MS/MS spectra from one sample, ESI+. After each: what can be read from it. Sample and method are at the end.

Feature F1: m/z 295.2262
277.216: 100 (C18H29O2+ (loss of H2O))
151.112: 79 (C10H15O+)
93.070: 58 (C7H9+)
81.070: 56 (C6H9+)
90.977: 53
67.055: 51 (C5H7+)
95.086: 44 (C7H11+)
107.086: 44 (C8H11+)
69.070: 42 (C5H9+)
99.081: 38 (C6H11O+)
161.133: 37 (C12H17+)
79.055: 36 (C6H7+)
179.143: 35 (C12H19O+)
71.086: 34 (C5H11+)
81.034: 34 (C5H5O+)
95.049: 31 (C6H7O+)
135.117: 30 (C10H15+)
109.101: 30 (C8H13+)
133.101: 26 (C10H13+)
121.101: 26 (C9H13+)
149.133: 25 (C11H17+)
105.070: 24 (C8H9+)
147.117: 23 (C11H15+)
119.086: 22 (C9H11+)
55.055: 21 (C4H7+)
83.086: 21 (C6H11+)
91.054: 20 (C7H7+)
158.964: 19
125.096: 15 (C8H13O+)
241.195: 14 (C18H25+ (loss of 3 H2O))
165.127: 14 (C11H17O+)
97.065: 14 (C6H9O+)
175.148: 13 (C13H19+)
185.133: 12
83.049: 12 (C5H7O+)
131.086: 12 (C10H11+)
Assignment: Likely formula C18H30O3 ([M+H]+, ion C18H31O3+). Likely class: Fatty Acyls. Confidence 0.98. Eluted at 6.5 min.

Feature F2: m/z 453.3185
453.319: 100 (C24H46NaO6+ (precursor))
115.037: 37 (C3H8NaO3+)
361.272: 4
Assignment: Likely formula C24H46O6 ([M+Na]+, ion C24H46NaO6+). Confidence 0.99. Eluted at 6.6 min.

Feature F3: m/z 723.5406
279.232: 100 (C18H31O2+)
355.264: 50 (C24H35O2+)
297.242: 45
95.085: 27 (C7H11+)
81.070: 24 (C6H9+)
373.275: 23
109.101: 22 (C8H13+)
123.117: 21 (C9H15+)
261.222: 14 (C18H29O+)
147.117: 12 (C11H15+)
121.101: 11 (C9H13+)
135.116: 10 (C10H15+)
159.117: 8 (C12H15+)
173.133: 7 (C13H17+)
137.132: 7 (C10H17+)
365.239: 7
161.133: 6 (C12H17+)
191.146: 6
294.051: 6
67.055: 6 (C5H7+)
185.131: 6
99.071: 6
Assignment: Likely formula C39H77N2O6P ([M+Na]+, ion C39H77N2NaO6P+). A better scan would help confirm this. Confidence 0.86. Eluted at 6.6 min.

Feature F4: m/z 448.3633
95.086: 100 (C7H11+)
81.070: 67 (C6H9+)
339.291: 55 (C21H39O3+)
109.101: 52 (C8H13+)
135.117: 51 (C10H15+)
247.242: 43
67.055: 38 (C5H7+)
83.086: 35 (C6H11+)
121.101: 35 (C9H13+)
149.133: 25 (C11H17+)
123.117: 25 (C9H15+)
69.070: 22 (C5H9+)
97.101: 21 (C7H13+)
75.044: 17 (C3H7O2+)
163.148: 17 (C12H19+)
137.133: 14 (C10H17+)
57.034: 9 (C3H5O+)
93.070: 9 (C7H9+)
75.027: 9
111.117: 8 (C8H15+)
151.075: 8 (C9H11O2+)
110.081: 7
165.164: 7 (C12H21+)
79.055: 6 (C6H7+)
265.251: 6
151.148: 6 (C11H19+)
191.179: 6 (C14H23+)
110.105: 6
57.070: 5 (C4H9+)
248.244: 5
216.793: 5
107.086: 5 (C8H11+)
86.097: 4
99.997: 4
79.881: 4
60.976: 4
Assignment: [M+NH4]+ of C24H46O6; a weak lead is Diglyceryl monooleate, CCCCCCCCC=CCCCCCCCC(=O)OCC(O)COCC(O)CO or something close to it. Likely class: Glycerolipids. Confidence 0.51. Eluted at 6.6 min.
Ranked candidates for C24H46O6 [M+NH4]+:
- Diglyceryl monooleate, CCCCCCCCC=CCCCCCCCC(=O)OCC(O)COCC(O)CO, p=0.28
- [2-(2,3-dihydroxypropoxy)-3-hydroxypropyl] octadec-9-enoate, CCCCCCCCC=CCCCCCCCC(=O)OCC(CO)OCC(O)CO, p=0.09
- CCCCCCCCC=CCCCCCCCC(=O)OC(CO)COCC(O)CO, p=0.06
- none of these, p=0.57

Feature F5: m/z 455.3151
149.096: 100 (C10H13O+)
155.010: 81
409.311: 36 (C28H41O2+ (loss of CH2O2))
98.984: 35
83.049: 31 (C5H7O+)
185.133: 27 (C14H17+)
55.055: 22 (C4H7+)
187.148: 21 (C14H19+)
437.306: 20 (C29H41O3+ (loss of H2O))
161.133: 15 (C12H17+)
95.086: 15 (C7H11+)
205.159: 14 (C14H21O+)
173.021: 13
145.101: 13 (C11H13+)
391.300: 12 (C28H39O+ (loss of CH2O2 + H2O))
199.148: 12 (C15H19+)
119.086: 11 (C9H11+)
107.086: 10 (C8H11+)
233.154: 10 (C15H21O2+)
325.254: 10 (C23H33O+)
121.101: 10 (C9H13+)
147.117: 10 (C11H15+)
159.117: 9 (C12H15+)
173.133: 8 (C13H17+)
109.101: 8 (C8H13+)
191.144: 8 (C13H19O+)
455.314: 8 (C29H43O4+ (precursor))
229.048: 8
217.159: 7 (C15H21O+)
133.101: 7 (C10H13+)
175.148: 7 (C13H19+)
81.070: 7 (C6H9+)
131.086: 7 (C10H11+)
83.086: 6 (C6H11+)
231.138: 6 (C15H19O2+)
438.309: 6
Assignment: Tentative composition C29H43O4+. Confidence 0.86. Eluted at 6.4 min.
Ranked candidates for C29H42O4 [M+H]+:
- CC1(C)CCC2(C(=O)O)CCC3C(=CC(=O)C4C3(C)CCC3C(C)(C)C(=O)CCC34C)C2C1, p=0.12
- CC1C(=O)CCC2(C)C3=CC(=O)C4C5CC(C)(C)CCC5(C(=O)O)CCC4(C)C3(C)CCC12, p=0.04
- none of these, p=0.84

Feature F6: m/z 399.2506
199.073: 100 (C6H16O5P+)
57.070: 77 (C4H9+ (piece *CCCC))
101.096: 45 (C6H13O+ (piece *CCOCCCC))
83.086: 36 (C6H11+)
299.161: 33 (C12H28O6P+ (piece *OP(=O)(OCCOCCCC)OCCOCCCC))
55.055: 28 (C4H7+)
143.010: 14 (C2H8O5P+)
98.984: 14 (H4O4P+)
399.253: 7 (C18H40O7P+ (precursor))
59.050: 7 (C3H7O+)
125.000: 6 (C2H6O4P+)
243.101: 4
Assignment: Likely Tri(butoxyethyl)phosphate, CCCCOCCOP(=O)(OCCOCCCC)OCCOCCCC (C18H39O7P, [M+H]+). Likely class: Organic phosphoric acids and derivatives. Confidence 0.86. Eluted at 6.5 min.
Ranked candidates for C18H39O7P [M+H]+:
- Tri(butoxyethyl)phosphate, CCCCOCCOP(=O)(OCCOCCCC)OCCOCCCC, p=0.86
- none of these, p=0.14

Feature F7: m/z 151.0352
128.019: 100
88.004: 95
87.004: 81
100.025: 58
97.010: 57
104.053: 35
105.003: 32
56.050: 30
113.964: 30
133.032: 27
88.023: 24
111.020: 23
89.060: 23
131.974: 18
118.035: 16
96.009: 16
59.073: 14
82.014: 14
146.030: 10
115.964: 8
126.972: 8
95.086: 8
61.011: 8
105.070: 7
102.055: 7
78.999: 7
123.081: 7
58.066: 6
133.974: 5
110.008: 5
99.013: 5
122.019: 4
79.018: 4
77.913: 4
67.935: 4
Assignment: Likely magnesium adduct ion: MgC5H7N2O2+. Confidence 0.64. Eluted at 6.6 min.

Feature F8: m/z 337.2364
123.044: 100 (C7H7O2+)
305.210: 57 (C19H29O3+ (loss of CH4O))
306.215: 9
277.217: 5 (C18H29O2+ (loss of C2H4O2))
319.194: 4
97.102: 4
163.076: 3
109.102: 3
95.086: 3
Assignment: Tentative composition C20H33O4+. Confidence 0.52. Eluted at 6.5 min.
Ranked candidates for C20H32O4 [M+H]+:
- COC(=O)CCCCCCCCCCCCc1cc(O)cc(O)c1 (in silico), p=0.14
- none of these, p=0.86

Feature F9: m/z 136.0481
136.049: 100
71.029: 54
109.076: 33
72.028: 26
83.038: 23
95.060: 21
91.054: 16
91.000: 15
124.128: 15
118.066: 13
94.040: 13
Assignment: Tentative composition C4H7N3NaO+. This ion alone may not settle the call. Eluted at 6.4 min.

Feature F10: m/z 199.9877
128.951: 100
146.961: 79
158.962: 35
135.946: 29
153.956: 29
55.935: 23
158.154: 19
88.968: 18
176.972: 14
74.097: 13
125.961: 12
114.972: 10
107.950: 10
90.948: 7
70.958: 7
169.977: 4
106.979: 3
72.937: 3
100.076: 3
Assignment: Reads as inorganic or metal-containing ion. Confidence 0.80. Eluted at 6.5 min.

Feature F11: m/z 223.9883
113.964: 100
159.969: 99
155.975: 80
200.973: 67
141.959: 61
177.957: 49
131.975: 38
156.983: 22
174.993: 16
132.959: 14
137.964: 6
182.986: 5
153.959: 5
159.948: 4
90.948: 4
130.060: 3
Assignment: Reads as inorganic or metal-containing ion. Confidence 0.80. Eluted at 6.5 min.

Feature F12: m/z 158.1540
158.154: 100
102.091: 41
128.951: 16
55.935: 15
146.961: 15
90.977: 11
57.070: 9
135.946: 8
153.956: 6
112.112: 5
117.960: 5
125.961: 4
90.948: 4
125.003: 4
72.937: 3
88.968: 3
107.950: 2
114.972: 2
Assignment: Likely formula C9H19NO ([M+H]+, ion C9H20NO+). Eluted at 6.6 min.

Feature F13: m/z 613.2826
462.268: 100 (C22H40NO9+)
337.253: 42
126.023: 37 (C2H8NO3S+)
480.279: 28
209.134: 15
319.244: 14 (C21H35S+)
463.270: 13
227.145: 12
208.065: 11 (C7H14NO4S+)
131.086: 9 (C10H11+)
199.150: 8
185.202: 8 (C11H25N2+)
190.061: 8
281.824: 7
201.793: 7
105.070: 7 (C8H9+)
121.905: 7
147.995: 6
131.128: 6
71.978: 6
Assignment: [M+NH4]+ of C26H45NO10S2; a weak lead is 3-Sulfocholyltaurine, CC(CCC(=O)NCCS(=O)(=O)O)C1CCC2C3C(O)CC4CC(OS(=O)(=O)O)CCC4(C)C3CC(O)C12C or something close to it. Confidence 0.52. Eluted at 6.5 min.
Ranked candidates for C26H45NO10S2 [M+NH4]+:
- 3-Sulfocholyltaurine, CC(CCC(=O)NCCS(=O)(=O)O)C1CCC2C3C(O)CC4CC(OS(=O)(=O)O)CCC4(C)C3CC(O)C12C, p=0.28
- CC(CCC(=O)NCCS(=O)(=O)O)C1CCC2C3C(OS(=O)(=O)O)CC4CC(O)CCC4(C)C3CC(O)C12C, p=0.14
- CC(CCC(=O)NCCS(=O)(=O)O)C1CCC2C3C(O)CC4CC(O)CCC4(C)C3CC(OS(=O)(=O)O)C12C (in silico), p=0.03
- none of these, p=0.55

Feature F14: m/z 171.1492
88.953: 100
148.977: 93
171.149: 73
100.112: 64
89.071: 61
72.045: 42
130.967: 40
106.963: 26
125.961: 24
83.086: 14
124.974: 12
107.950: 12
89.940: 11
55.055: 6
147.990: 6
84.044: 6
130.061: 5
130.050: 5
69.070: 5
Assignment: Likely formula C9H18N2O ([M+H]+, ion C9H19N2O+). Much of the strong signal is not assigned to this ion. Eluted at 6.4 min.

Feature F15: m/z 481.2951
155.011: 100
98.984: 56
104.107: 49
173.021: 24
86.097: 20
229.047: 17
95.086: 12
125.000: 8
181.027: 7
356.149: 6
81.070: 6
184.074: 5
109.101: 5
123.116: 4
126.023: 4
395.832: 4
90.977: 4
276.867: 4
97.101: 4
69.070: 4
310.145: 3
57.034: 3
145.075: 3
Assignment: Fragments with one fitting formula: 109.101 C8H13+, 104.107 C5H14NO+, 95.086 C7H11+, 86.097 C5H12N+, 81.070 C6H9+. Eluted at 6.5 min.

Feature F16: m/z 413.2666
413.267: 100 (C26H37O4+ (precursor))
85.029: 12 (C4H5O2+)
281.142: 8
135.117: 7 (C10H15+)
105.069: 6 (C8H9+)
343.698: 6
175.148: 6 (C13H19+)
95.085: 6 (C7H11+)
116.052: 5
119.085: 5 (C9H11+)
69.908: 5
Assignment: Tentative composition C26H37O4+. A better scan would help confirm this. Confidence 0.81. Eluted at 6.5 min.
